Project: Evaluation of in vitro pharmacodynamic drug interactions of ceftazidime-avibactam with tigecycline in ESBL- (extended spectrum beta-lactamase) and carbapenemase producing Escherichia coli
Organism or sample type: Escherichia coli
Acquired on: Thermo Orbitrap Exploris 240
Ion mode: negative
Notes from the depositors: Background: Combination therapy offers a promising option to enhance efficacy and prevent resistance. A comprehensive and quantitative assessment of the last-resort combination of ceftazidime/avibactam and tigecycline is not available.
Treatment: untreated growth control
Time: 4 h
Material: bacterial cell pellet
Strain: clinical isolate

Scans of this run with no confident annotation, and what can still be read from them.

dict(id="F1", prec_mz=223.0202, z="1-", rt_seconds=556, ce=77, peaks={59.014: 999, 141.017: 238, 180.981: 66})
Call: Reads as salt cluster ion (C6H9O6Na2-).

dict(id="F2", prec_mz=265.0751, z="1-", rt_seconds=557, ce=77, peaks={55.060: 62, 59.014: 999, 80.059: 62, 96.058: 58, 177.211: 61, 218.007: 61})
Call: Ion C10H17O6S-, likely [M-H]- of C10H18O6S; structure open. This scan alone may not settle the call.
Peaks: 59.014 C2H3O2-

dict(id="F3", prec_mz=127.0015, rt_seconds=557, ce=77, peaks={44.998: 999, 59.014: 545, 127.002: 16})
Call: Reads as salt cluster ion (C3H4O4Na-).

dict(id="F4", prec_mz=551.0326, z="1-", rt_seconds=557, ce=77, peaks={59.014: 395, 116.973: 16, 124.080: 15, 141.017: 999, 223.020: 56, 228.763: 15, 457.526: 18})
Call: Reads as salt cluster ion (C14H21O14Na6-).

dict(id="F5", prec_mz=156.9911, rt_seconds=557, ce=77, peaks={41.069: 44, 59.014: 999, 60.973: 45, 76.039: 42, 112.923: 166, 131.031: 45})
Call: Losses from the precursor: H3PO4 to 59.014.

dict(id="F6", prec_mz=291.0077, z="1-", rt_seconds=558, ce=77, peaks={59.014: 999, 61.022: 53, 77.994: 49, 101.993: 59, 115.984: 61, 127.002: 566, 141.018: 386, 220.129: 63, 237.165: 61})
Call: Composition C7H14Cl2N2O4P-; not identified further. This scan alone may not settle the call.

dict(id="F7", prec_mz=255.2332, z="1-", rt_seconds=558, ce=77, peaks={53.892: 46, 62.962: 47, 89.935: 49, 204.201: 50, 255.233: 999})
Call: Composition C16H31O2-; not identified further.

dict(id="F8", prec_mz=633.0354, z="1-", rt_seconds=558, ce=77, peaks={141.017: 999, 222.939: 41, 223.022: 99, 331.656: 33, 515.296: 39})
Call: Reads as salt cluster ion (C16H24O16Na7-).
